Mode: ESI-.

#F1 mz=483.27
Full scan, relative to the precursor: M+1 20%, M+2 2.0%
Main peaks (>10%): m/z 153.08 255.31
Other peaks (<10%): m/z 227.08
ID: Ion formula probably C22H44O9P-. A better scan would help confirm this. Eluted at 2499 s. Energy setting: 35.

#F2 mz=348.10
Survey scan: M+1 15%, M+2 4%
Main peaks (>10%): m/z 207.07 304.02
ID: [M-H]- of C16H19N3O4S; a weak lead is Ampicillin, CC1(C)SC2C(NC(=O)C(N)c3ccccc3)C(=O)N2C1C(=O)O or something close to it. A better scan would help confirm this. (p = 0.56). Eluted at 2499 s. Energy setting: 35.
Ranked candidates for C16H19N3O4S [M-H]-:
0.56 Ampicillin, CC1(C)SC2C(NC(=O)C(N)c3ccccc3)C(=O)N2C1C(=O)O
0.06 CC1(C)SC2CN(NC(=O)Cc3ccccc3)C(=O)N2C1C(=O)O
0.06 Penicillin T, CC1(C)SC2C(NC(=O)Cc3ccc(N)cc3)C(=O)N2C1C(=O)O
0.04 cephradine, CC1=C(C(=O)O)N2C(=O)C(NC(=O)C(N)C3=CCC=CC3)C2SC1
0.28 not listed

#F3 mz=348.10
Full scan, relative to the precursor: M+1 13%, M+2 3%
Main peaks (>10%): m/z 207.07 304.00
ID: [M-H]- of C16H19N3O4S; a weak lead is Ampicillin, CC1(C)SC2C(NC(=O)C(N)c3ccccc3)C(=O)N2C1C(=O)O or something close to it. A better scan would help confirm this. (p = 0.56). Eluted at 2500 s. Energy setting: 35.
Ranked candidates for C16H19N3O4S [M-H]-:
0.56 Ampicillin, CC1(C)SC2C(NC(=O)C(N)c3ccccc3)C(=O)N2C1C(=O)O
0.06 CC1(C)SC2CN(NC(=O)Cc3ccccc3)C(=O)N2C1C(=O)O
0.06 Penicillin T, CC1(C)SC2C(NC(=O)Cc3ccc(N)cc3)C(=O)N2C1C(=O)O
0.04 cephradine, CC1=C(C(=O)O)N2C(=O)C(NC(=O)C(N)C3=CCC=CC3)C2SC1
0.28 not listed

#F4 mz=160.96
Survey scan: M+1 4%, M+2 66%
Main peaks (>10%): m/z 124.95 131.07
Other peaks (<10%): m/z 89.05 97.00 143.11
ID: Ion formula probably C6H3Cl2O-. A better scan would help confirm this. Eluted at 2501 s. Energy setting: 35.

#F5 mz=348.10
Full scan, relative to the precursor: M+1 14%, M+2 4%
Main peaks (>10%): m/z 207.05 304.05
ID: [M-H]- of C16H19N3O4S; a weak lead is Ampicillin, CC1(C)SC2C(NC(=O)C(N)c3ccccc3)C(=O)N2C1C(=O)O or something close to it. A better scan would help confirm this. (p = 0.56). Eluted at 2504 s. Energy setting: 35.
Ranked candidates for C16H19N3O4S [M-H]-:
0.56 Ampicillin, CC1(C)SC2C(NC(=O)C(N)c3ccccc3)C(=O)N2C1C(=O)O
0.06 CC1(C)SC2CN(NC(=O)Cc3ccccc3)C(=O)N2C1C(=O)O
0.06 Penicillin T, CC1(C)SC2C(NC(=O)Cc3ccc(N)cc3)C(=O)N2C1C(=O)O
0.04 cephradine, CC1=C(C(=O)O)N2C(=O)C(NC(=O)C(N)C3=CCC=CC3)C2SC1
0.28 not listed

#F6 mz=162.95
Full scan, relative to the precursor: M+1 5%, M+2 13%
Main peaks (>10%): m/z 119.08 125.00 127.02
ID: Ion formula probably C6H3Cl2O-. The selected precursor is its M+2 isotope peak. Eluted at 2510 s. Energy setting: 35.

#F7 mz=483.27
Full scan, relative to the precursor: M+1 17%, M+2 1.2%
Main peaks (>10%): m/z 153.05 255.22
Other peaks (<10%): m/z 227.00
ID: Ion formula probably C22H44O9P-. A better scan would help confirm this. Eluted at 2503 s. Energy setting: 35.

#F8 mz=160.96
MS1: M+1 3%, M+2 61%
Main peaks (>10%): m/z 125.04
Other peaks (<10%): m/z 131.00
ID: Ion formula probably C6H3Cl2O-. Possibly formed in the source. Eluted at 2504 s. Energy setting: 35.

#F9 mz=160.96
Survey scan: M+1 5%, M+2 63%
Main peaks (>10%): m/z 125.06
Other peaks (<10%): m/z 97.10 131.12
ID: Ion formula probably C6H3Cl2O-. Possibly formed in the source. Eluted at 2506 s. Energy setting: 35.

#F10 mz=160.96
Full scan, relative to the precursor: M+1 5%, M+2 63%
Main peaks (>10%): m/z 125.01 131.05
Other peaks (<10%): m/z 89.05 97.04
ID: Composition C6H3Cl2O-; not identified further. Possibly formed in the source. Eluted at 2508 s. Energy setting: 35.

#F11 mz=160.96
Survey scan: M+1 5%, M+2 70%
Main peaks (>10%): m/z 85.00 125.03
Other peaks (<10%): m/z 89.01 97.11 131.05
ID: Composition C6H3Cl2O-; not identified further. A better scan would help confirm this. Eluted at 2513 s. Energy setting: 35.

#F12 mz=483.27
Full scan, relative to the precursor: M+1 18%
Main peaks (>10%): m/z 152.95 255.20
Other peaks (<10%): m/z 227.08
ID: A weak lead: LPG 16:0, C22H45O9P, [M-H]-. A better scan would help confirm this. (p = 0.66). Eluted at 2497 s. Energy setting: 35.

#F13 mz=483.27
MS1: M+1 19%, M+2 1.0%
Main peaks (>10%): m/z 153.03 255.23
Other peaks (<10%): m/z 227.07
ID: Ion formula probably C22H44O9P-. Eluted at 2494 s. Energy setting: 35.

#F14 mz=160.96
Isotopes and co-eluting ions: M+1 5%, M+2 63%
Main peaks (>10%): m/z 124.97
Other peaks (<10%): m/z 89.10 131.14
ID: Ion formula probably C6H3Cl2O-. A better scan would help confirm this. Eluted at 2497 s. Energy setting: 35.

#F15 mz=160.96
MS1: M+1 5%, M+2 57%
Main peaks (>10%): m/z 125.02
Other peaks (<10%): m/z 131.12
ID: Ion formula probably C6H3Cl2O-. A better scan would help confirm this. Eluted at 2499 s. Energy setting: 35.

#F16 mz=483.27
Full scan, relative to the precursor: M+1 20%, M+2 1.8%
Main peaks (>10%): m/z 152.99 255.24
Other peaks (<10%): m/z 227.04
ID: Ion formula probably C22H44O9P-. Eluted at 2496 s. Energy setting: 35.

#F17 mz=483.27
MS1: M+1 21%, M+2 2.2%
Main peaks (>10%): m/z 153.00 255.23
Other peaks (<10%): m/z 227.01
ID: Ion formula probably C22H44O9P-. Eluted at 2501 s. Energy setting: 35.

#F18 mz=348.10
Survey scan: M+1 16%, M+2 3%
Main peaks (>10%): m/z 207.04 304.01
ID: [M-H]- of C16H19N3O4S; a weak lead is Ampicillin, CC1(C)SC2C(NC(=O)C(N)c3ccccc3)C(=O)N2C1C(=O)O or something close to it. A better scan would help confirm this. (p = 0.56). Eluted at 2495 s. Energy setting: 35.
Ranked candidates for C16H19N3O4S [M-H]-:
0.56 Ampicillin, CC1(C)SC2C(NC(=O)C(N)c3ccccc3)C(=O)N2C1C(=O)O
0.06 CC1(C)SC2CN(NC(=O)Cc3ccccc3)C(=O)N2C1C(=O)O
0.06 Penicillin T, CC1(C)SC2C(NC(=O)Cc3ccc(N)cc3)C(=O)N2C1C(=O)O
0.04 cephradine, CC1=C(C(=O)O)N2C(=O)C(NC(=O)C(N)C3=CCC=CC3)C2SC1
0.28 not listed

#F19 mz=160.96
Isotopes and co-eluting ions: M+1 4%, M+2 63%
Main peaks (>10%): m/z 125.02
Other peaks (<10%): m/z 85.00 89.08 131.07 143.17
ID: Composition C6H3Cl2O-; not identified further. A better scan would help confirm this. Eluted at 2509 s. Energy setting: 35.

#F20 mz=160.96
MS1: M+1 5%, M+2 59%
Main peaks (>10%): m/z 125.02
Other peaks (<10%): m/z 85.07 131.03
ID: Composition C6H3Cl2O-; not identified further. A better scan would help confirm this. Eluted at 2511 s. Energy setting: 35.

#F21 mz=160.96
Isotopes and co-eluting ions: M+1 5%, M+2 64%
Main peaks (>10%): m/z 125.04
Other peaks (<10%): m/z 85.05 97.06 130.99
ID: Ion formula probably C6H3Cl2O-. A better scan would help confirm this. Eluted at 2495 s. Energy setting: 35.

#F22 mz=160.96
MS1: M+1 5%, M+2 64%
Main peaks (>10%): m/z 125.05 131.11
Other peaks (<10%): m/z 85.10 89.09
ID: Ion formula probably C6H3Cl2O-. A better scan would help confirm this. Eluted at 2502 s. Energy setting: 35.

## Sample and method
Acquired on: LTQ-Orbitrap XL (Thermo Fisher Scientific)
This injection: blank or medium control
Study: Comparison of fruit metabolites among developmental stages of Jatropha curcas
Repository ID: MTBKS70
